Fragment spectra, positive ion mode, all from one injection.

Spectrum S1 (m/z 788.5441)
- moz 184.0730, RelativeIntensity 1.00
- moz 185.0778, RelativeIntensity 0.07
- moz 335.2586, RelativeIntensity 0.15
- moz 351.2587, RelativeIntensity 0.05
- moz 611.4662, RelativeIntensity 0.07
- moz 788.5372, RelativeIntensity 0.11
Ion formula probably C42H79NO10P+. Confidence 0.55. RT 568 s.
Peak formulas, by exact mass: 788.5372 = precursor; 335.2586 = C21H35O3+; 184.0730 = C5H15NO4P+

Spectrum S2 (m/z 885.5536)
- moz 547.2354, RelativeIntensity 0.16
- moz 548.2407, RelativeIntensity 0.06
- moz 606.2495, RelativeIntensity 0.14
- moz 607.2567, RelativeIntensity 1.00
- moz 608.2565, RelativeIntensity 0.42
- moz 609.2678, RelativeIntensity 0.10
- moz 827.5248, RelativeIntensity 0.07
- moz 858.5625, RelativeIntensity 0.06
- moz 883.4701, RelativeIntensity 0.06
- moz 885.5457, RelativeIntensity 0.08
C55H73N4O6+; most likely C55H72N4O6 as [M+H]+. No structure assigned. Confidence 0.88. RT 585 s.
Peak formulas, by exact mass: 885.5457 = precursor; 609.2678 = C35H37N4O6+; 607.2567 = C35H35N4O6+; 547.2354 = C33H31N4O4+
Ranked candidates for C55H72N4O6 [M+H]+: C=CC1=C(C)C2=NC1=CC1=NC(=C(CC)C1=CO)C=c1[nH]c3c(c1C)C(=O)C(C(=O)OC)C=3C1=NC(=C2)C(C)C1CCC(=O)OCC=C(C)CCCC(C)CCCC(C)CCCC(C)C, p=0.30; C=CC1=C(C)C2=NC1=CC1=NC(=CC3=NC4=C(C5=NC(=C2)C(C)C5CCC(=O)OCC=C(C)CCCC(C)CCCC(C)CCCC(C)C)C(O)(C(=O)OC)C(=O)C4=C3C)C(CC)=C1C, p=0.07; C=CC1=C2C=C3N=C(C=c4[nH]c5c(c4C)C(=O)C(C(=O)OC)C=5C4=NC(=CC(=N2)C1=CO)C(C)C4CCC(=O)OCC=C(C)CCCC(C)CCCC(C)CCCC(C)C)C(CC)=C3C, p=0.04; something else, p=0.59

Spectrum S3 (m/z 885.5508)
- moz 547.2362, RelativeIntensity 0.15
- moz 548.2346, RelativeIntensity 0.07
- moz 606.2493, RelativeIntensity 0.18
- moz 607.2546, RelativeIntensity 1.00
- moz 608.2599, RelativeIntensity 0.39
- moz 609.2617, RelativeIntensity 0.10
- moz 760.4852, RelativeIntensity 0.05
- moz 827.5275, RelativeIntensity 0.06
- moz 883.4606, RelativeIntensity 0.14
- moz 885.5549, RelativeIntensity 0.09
C55H73N4O6+; most likely C55H72N4O6 as [M+H]+. No structure assigned. Confidence 0.88. RT 586 s.
Peak formulas, by exact mass: 885.5549 = precursor; 760.4852 = C52H62N3O2+ (C3H11NO4 lost); 607.2546 = C35H35N4O6+; 547.2362 = C35H33NO5+•
Ranked candidates for C55H72N4O6 [M+H]+: C=CC1=C(C)C2=NC1=CC1=NC(=C(CC)C1=CO)C=c1[nH]c3c(c1C)C(=O)C(C(=O)OC)C=3C1=NC(=C2)C(C)C1CCC(=O)OCC=C(C)CCCC(C)CCCC(C)CCCC(C)C, p=0.30; C=CC1=C(C)C2=NC1=CC1=NC(=CC3=NC4=C(C5=NC(=C2)C(C)C5CCC(=O)OCC=C(C)CCCC(C)CCCC(C)CCCC(C)C)C(O)(C(=O)OC)C(=O)C4=C3C)C(CC)=C1C, p=0.07; C=CC1=C2C=C3N=C(C=c4[nH]c5c(c4C)C(=O)C(C(=O)OC)C=5C4=NC(=CC(=N2)C1=CO)C(C)C4CCC(=O)OCC=C(C)CCCC(C)CCCC(C)CCCC(C)C)C(CC)=C3C, p=0.04; something else, p=0.59

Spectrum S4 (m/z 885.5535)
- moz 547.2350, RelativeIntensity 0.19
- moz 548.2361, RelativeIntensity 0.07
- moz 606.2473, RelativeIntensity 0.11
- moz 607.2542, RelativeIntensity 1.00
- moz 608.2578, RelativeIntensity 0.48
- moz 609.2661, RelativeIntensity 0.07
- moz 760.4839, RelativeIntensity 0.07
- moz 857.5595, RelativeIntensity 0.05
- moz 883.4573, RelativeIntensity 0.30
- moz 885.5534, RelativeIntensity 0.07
C55H73N4O6+; most likely C55H72N4O6 as [M+H]+. No structure assigned. Confidence 0.87. RT 598 s.
Peak formulas, by exact mass: 885.5534 = precursor; 857.5595 = C54H73N4O5+ (CO lost); 760.4839 = C52H62N3O2+ (C3H11NO4 lost); 609.2661 = C35H37N4O6+; 607.2542 = C35H35N4O6+; 606.2473 = C35H34N4O6+•; 547.2350 = C33H31N4O4+
Ranked candidates for C55H72N4O6 [M+H]+: C=CC1=C(C)C2=NC1=CC1=NC(=C(CC)C1=CO)C=c1[nH]c3c(c1C)C(=O)C(C(=O)OC)C=3C1=NC(=C2)C(C)C1CCC(=O)OCC=C(C)CCCC(C)CCCC(C)CCCC(C)C, p=0.30; C=CC1=C(C)C2=NC1=CC1=NC(=CC3=NC4=C(C5=NC(=C2)C(C)C5CCC(=O)OCC=C(C)CCCC(C)CCCC(C)CCCC(C)C)C(O)(C(=O)OC)C(=O)C4=C3C)C(CC)=C1C, p=0.07; C=CC1=C2C=C3N=C(C=c4[nH]c5c(c4C)C(=O)C(C(=O)OC)C=5C4=NC(=CC(=N2)C1=CO)C(C)C4CCC(=O)OCC=C(C)CCCC(C)CCCC(C)CCCC(C)C)C(CC)=C3C, p=0.04; something else, p=0.59

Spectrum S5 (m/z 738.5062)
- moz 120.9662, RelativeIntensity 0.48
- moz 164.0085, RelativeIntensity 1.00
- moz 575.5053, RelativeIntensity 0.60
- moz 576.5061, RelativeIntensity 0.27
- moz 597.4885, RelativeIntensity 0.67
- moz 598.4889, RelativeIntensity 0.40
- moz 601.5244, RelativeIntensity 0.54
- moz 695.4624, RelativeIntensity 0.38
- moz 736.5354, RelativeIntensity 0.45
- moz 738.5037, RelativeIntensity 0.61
C39H74NNaO8P+; most likely C39H74NO8P as [M+Na]+. No structure assigned. Confidence 0.77. RT 602 s.
Peak formulas, by exact mass: 738.5037 = precursor; 695.4624 = C37H69NaO8P+ (C2H5N lost); 598.4889 = C33H70NNaO4P+ (C6H4O4 lost); 164.0085 = C2H8NNaO4P+

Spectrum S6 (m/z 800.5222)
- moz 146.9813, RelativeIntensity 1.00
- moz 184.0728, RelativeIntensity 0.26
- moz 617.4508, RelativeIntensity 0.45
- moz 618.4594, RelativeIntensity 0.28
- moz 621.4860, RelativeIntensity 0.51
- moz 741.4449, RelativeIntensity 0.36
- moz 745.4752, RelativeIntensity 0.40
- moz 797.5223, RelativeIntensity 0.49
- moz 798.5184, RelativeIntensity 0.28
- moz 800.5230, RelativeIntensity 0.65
Ion formula probably C44H76NNaO8P+. Likely class: Glycerophospholipids. Confidence 0.76. RT 618 s.
Peak formulas, by exact mass: 741.4449 = C41H67NaO8P+ (C3H9N lost); 146.9813 = C2H5NaO4P+

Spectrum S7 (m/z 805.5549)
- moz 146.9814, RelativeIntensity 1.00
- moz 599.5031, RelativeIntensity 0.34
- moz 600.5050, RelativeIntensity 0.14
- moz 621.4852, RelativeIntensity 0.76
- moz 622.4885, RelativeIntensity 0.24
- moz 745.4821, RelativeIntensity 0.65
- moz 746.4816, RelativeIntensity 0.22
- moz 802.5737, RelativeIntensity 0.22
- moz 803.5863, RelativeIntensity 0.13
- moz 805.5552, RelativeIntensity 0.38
Ion formula probably C44H80NNaO8P+. The selected precursor is its M+1 isotope peak. Confidence 0.55. RT 624 s.

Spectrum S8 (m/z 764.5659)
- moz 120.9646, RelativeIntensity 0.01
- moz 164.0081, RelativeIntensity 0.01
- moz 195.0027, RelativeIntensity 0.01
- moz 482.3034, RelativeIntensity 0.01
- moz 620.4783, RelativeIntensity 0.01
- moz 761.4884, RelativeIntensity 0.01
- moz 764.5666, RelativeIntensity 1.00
Ion formula C42H79NNaO9+; adduct and structure open. This ion alone may not settle the call. RT 627 s.

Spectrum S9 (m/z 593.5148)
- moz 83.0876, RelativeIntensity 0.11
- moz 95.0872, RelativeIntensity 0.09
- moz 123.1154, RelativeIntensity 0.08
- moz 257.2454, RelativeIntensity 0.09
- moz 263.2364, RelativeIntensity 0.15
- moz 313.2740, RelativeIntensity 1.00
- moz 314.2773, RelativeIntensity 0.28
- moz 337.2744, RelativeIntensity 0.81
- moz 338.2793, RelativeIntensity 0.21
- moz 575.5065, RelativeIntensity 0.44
Ion formula probably C37H69O5+. RT 634 s.
Peak formulas, by exact mass: 337.2744 = C21H37O3+; 313.2740 = C19H37O3+; 263.2364 = C18H31O+; 257.2454 = C16H33O2+

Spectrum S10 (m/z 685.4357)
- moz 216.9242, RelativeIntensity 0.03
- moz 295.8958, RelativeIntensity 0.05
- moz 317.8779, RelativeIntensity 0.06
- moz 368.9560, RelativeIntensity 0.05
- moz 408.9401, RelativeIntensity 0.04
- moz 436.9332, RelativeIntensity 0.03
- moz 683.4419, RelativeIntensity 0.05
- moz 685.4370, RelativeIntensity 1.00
Ion formula C42H63NaO4P+; adduct and structure open. This ion alone may not settle the call. RT 702 s.

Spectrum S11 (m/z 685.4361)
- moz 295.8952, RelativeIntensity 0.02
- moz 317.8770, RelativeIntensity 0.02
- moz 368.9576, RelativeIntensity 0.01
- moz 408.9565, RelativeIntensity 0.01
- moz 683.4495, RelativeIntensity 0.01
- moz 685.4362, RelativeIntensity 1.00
Ion formula C42H63NaO4P+; adduct and structure open. This ion alone may not settle the call. RT 704 s.

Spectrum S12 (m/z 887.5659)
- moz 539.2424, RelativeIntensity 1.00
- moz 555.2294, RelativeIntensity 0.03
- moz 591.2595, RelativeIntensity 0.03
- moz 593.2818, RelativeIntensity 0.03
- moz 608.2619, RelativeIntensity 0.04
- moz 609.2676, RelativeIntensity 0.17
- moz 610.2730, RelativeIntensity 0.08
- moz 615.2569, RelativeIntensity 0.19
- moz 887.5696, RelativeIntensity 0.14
Ion formula probably C55H75N4O6+. The call may need more than this one scan. Confidence 0.55. RT 714 s.
Peak formulas, by exact mass: 887.5696 = precursor; 615.2569 = C39H37NO6+•; 609.2676 = C35H37N4O6+; 539.2424 = C34H35O6+
Ranked candidates for C55H74N4O6 [M+H]+: Bacteriochlorophyll B, CC=C1c2cc3[nH]c4c(c3C)C(=O)C(C(=O)OC)c4c3nc(cc4[nH]c(cc(n2)C1C)c(C(C)=O)c4C)C(C)C3CCC(=O)OCC=C(C)CCCC(C)CCCC(C)CCCC(C)C, p=0.10; C=Cc1c2[nH]c(c1C)C=C1NC(=C3c4[nH]c(c(C)c4C(=O)C3C(=O)OC)C=c3[nH]c(c(C=O)c3CC)=C2)C(CCC(=O)OCC=C(C)CCCC(C)CCCC(C)CCCC(C)C)C1C, p=0.03; something else, p=0.87

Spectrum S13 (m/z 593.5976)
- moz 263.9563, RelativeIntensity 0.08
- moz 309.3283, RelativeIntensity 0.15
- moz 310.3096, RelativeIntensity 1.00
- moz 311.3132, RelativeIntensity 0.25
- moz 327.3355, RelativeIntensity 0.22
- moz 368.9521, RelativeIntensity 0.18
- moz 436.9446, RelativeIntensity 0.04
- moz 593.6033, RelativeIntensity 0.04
[M+H]+ of C38H76N2O2; probably CCCCCCCCCCCCCCCCCC(=O)NCCNC(=O)CCCCCCCCCCCCCCCCC or a near isomer. Likely class: Fatty Acyls. Confidence 0.74. RT 716 s.
Peak formulas, by exact mass: 327.3355 = C20H43N2O+; 310.3096 = C20H40NO+
Ranked candidates for C38H76N2O2 [M+H]+: CCCCCCCCCCCCCCCCCC(=O)NCCNC(=O)CCCCCCCCCCCCCCCCC, p=0.74; something else, p=0.26

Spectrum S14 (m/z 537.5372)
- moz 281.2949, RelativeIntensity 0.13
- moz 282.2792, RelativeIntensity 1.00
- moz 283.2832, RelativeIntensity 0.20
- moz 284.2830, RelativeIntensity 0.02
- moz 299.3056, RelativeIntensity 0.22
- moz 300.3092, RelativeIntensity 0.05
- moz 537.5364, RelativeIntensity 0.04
Tentatively N-[2-(hexadecanoylamino)ethyl]hexadecanamide, CCCCCCCCCCCCCCCC(=O)NCCNC(=O)CCCCCCCCCCCCCCC or a related isomer (C34H68N2O2, [M+H]+). Confidence 0.68. RT 719 s.
Peak formulas, by exact mass: 537.5364 = precursor; 299.3056 = C18H39N2O+; 282.2792 = C18H36NO+; 281.2949 = C18H37N2+
Ranked candidates for C34H68N2O2 [M+H]+: N-[2-(hexadecanoylamino)ethyl]hexadecanamide, CCCCCCCCCCCCCCCC(=O)NCCNC(=O)CCCCCCCCCCCCCCC, p=0.68; something else, p=0.32

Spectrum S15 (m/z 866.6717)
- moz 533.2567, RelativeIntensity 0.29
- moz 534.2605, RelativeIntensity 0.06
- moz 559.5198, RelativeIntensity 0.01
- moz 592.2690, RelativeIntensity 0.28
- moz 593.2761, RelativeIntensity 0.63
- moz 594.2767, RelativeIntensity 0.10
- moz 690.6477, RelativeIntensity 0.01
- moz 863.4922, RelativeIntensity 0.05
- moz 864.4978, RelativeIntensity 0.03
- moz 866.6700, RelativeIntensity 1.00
Ion formula C48H93NNaO10+; adduct and structure open. This ion alone may not settle the call. Some main peaks are unassigned, so the spectrum may be mixed. RT 725 s.

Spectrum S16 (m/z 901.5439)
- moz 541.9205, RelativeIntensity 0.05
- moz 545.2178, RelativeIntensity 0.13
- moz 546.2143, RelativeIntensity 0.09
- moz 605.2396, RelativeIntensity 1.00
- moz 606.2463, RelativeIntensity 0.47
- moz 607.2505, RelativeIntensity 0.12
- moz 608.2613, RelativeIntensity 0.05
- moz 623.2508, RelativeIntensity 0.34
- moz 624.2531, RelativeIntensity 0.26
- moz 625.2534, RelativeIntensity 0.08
Tentatively C=Cc1c(C)c2cc3nc(c4c5[nH]c(cc6nc(cc1[nH]2)C(C=O)=C6CC)c(C)c5C(=O)C4(O)C(=O)OC)C(CCC(=O)OCC=C(C)CCCC(C)CCCC(C)CCCC(C)C)C3C or a related isomer (C55H72N4O7, [M+H]+). Confidence 0.51. RT 753 s.
Peak formulas, by exact mass: 624.2531 = C35H36N4O7+•; 623.2508 = C35H35N4O7+; 608.2613 = C37H38NO7+; 606.2463 = C37H36NO7+; 605.2396 = C35H33N4O6+; 545.2178 = C33H29N4O4+
Ranked candidates for C55H72N4O7 [M+H]+: C=Cc1c(C)c2cc3nc(c4c5[nH]c(cc6nc(cc1[nH]2)C(C=O)=C6CC)c(C)c5C(=O)C4(O)C(=O)OC)C(CCC(=O)OCC=C(C)CCCC(C)CCCC(C)CCCC(C)C)C3C, p=0.51; something else, p=0.49

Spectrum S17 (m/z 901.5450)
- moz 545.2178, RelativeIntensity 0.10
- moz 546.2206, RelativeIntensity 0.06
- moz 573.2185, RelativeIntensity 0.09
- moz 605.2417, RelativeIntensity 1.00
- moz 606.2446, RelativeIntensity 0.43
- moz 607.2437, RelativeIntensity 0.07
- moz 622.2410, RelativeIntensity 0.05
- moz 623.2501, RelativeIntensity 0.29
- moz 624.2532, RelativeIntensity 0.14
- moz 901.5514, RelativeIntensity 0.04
Tentatively C=Cc1c(C)c2cc3nc(c4c5[nH]c(cc6nc(cc1[nH]2)C(C=O)=C6CC)c(C)c5C(=O)C4(O)C(=O)OC)C(CCC(=O)OCC=C(C)CCCC(C)CCCC(C)CCCC(C)C)C3C or a related isomer (C55H72N4O7, [M+H]+). Likely class: Tetrapyrroles and derivatives. Confidence 0.52. RT 755 s.
Peak formulas, by exact mass: 901.5514 = precursor; 623.2501 = C35H35N4O7+; 605.2417 = C37H35NO7+•; 546.2206 = C30H32N3O7+; 545.2178 = C33H29N4O4+
Ranked candidates for C55H72N4O7 [M+H]+: C=Cc1c(C)c2cc3nc(c4c5[nH]c(cc6nc(cc1[nH]2)C(C=O)=C6CC)c(C)c5C(=O)C4(O)C(=O)OC)C(CCC(=O)OCC=C(C)CCCC(C)CCCC(C)CCCC(C)C)C3C, p=0.52; something else, p=0.48

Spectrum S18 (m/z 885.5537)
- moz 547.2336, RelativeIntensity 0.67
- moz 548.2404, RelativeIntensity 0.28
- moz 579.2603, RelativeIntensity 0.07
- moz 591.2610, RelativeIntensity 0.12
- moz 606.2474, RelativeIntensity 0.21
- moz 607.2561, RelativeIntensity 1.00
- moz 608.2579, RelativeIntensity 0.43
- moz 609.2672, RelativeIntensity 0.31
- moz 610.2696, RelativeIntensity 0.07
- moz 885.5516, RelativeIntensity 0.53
C55H73N4O6+; most likely C55H72N4O6 as [M+H]+. No structure assigned. Likely class: Tetrapyrroles and derivatives. Confidence 0.90. RT 768 s.
Peak formulas, by exact mass: 885.5516 = precursor; 609.2672 = C35H37N4O6+; 607.2561 = C35H35N4O6+; 606.2474 = C35H34N4O6+•; 591.2610 = C35H35N4O5+; 579.2603 = C34H35N4O5+; 548.2404 = C35H34NO5+; 547.2336 = C33H31N4O4+
Ranked candidates for C55H72N4O6 [M+H]+: C=CC1=C(C)C2=NC1=CC1=NC(=C(CC)C1=CO)C=c1[nH]c3c(c1C)C(=O)C(C(=O)OC)C=3C1=NC(=C2)C(C)C1CCC(=O)OCC=C(C)CCCC(C)CCCC(C)CCCC(C)C, p=0.30; C=CC1=C(C)C2=NC1=CC1=NC(=CC3=NC4=C(C5=NC(=C2)C(C)C5CCC(=O)OCC=C(C)CCCC(C)CCCC(C)CCCC(C)C)C(O)(C(=O)OC)C(=O)C4=C3C)C(CC)=C1C, p=0.07; C=CC1=C2C=C3N=C(C=c4[nH]c5c(c4C)C(=O)C(C(=O)OC)C=5C4=NC(=CC(=N2)C1=CO)C(C)C4CCC(=O)OCC=C(C)CCCC(C)CCCC(C)CCCC(C)C)C(CC)=C3C, p=0.04; something else, p=0.59

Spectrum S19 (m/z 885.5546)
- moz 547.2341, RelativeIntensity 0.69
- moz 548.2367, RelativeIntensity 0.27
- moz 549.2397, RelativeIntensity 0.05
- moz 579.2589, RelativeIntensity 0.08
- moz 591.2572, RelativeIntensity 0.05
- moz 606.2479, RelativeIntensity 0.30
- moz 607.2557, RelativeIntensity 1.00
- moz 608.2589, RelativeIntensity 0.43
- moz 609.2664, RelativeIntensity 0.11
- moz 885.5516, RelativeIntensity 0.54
C55H73N4O6+; most likely C55H72N4O6 as [M+H]+. No structure assigned. Likely class: Tetrapyrroles and derivatives. Confidence 0.90. RT 769 s.
Peak formulas, by exact mass: 885.5516 = precursor; 609.2664 = C35H37N4O6+; 607.2557 = C35H35N4O6+; 606.2479 = C35H34N4O6+•; 591.2572 = C35H35N4O5+; 579.2589 = C34H35N4O5+; 547.2341 = C33H31N4O4+
Ranked candidates for C55H72N4O6 [M+H]+: C=CC1=C(C)C2=NC1=CC1=NC(=C(CC)C1=CO)C=c1[nH]c3c(c1C)C(=O)C(C(=O)OC)C=3C1=NC(=C2)C(C)C1CCC(=O)OCC=C(C)CCCC(C)CCCC(C)CCCC(C)C, p=0.30; C=CC1=C(C)C2=NC1=CC1=NC(=CC3=NC4=C(C5=NC(=C2)C(C)C5CCC(=O)OCC=C(C)CCCC(C)CCCC(C)CCCC(C)C)C(O)(C(=O)OC)C(=O)C4=C3C)C(CC)=C1C, p=0.07; C=CC1=C2C=C3N=C(C=c4[nH]c5c(c4C)C(=O)C(C(=O)OC)C=5C4=NC(=CC(=N2)C1=CO)C(C)C4CCC(=O)OCC=C(C)CCCC(C)CCCC(C)CCCC(C)C)C(CC)=C3C, p=0.04; something else, p=0.59

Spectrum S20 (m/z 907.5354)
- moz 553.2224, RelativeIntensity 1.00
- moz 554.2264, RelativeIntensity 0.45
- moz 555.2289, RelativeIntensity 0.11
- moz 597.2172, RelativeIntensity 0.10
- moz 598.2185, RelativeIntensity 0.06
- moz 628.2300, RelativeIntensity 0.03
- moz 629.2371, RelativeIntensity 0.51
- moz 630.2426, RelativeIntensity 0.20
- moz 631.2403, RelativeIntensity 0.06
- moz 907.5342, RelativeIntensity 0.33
Ion formula probably C55H72N4NaO6+. Confidence 0.51. RT 769 s.
Ranked candidates for C55H72N4O6 [M+Na]+: Pheophytin-b, C=Cc1c(C)c2cc3nc(c4c5[nH]c(cc6nc(cc1[nH]2)C(C=O)=C6CC)c(C)c5C(=O)C4C(=O)OC)C(CCC(=O)OCC=C(C)CCCC(C)CCCC(C)CCCC(C)C)C3C, p=0.12; something else, p=0.88

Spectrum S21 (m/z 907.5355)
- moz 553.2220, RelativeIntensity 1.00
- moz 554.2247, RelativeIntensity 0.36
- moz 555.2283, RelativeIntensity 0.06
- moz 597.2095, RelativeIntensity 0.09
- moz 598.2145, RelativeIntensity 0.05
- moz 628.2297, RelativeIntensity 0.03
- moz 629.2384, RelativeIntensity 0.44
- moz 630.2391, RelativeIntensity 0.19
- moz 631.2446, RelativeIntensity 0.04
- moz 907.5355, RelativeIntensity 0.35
Ion formula probably C55H72N4NaO6+. Confidence 0.51. RT 771 s.
Peak formulas, by exact mass: 907.5355 = precursor; 598.2145 = C36H33NNaO6+; 597.2095 = C34H30N4NaO5+
Ranked candidates for C55H72N4O6 [M+Na]+: Pheophytin-b, C=Cc1c(C)c2cc3nc(c4c5[nH]c(cc6nc(cc1[nH]2)C(C=O)=C6CC)c(C)c5C(=O)C4C(=O)OC)C(CCC(=O)OCC=C(C)CCCC(C)CCCC(C)CCCC(C)C)C3C, p=0.13; something else, p=0.87

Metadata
Species: Camellia sinensis
Mass spectrometer: maXis
Strain: Green tea
Brand: Lipton
Method: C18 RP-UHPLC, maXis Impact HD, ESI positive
Material: dry tea leaves
Extract: ethanol-water (19:1)
Treatment: no brewing (dry leaves)
Title: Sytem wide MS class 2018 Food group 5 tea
Keywords: tea, food, GFOP
Repository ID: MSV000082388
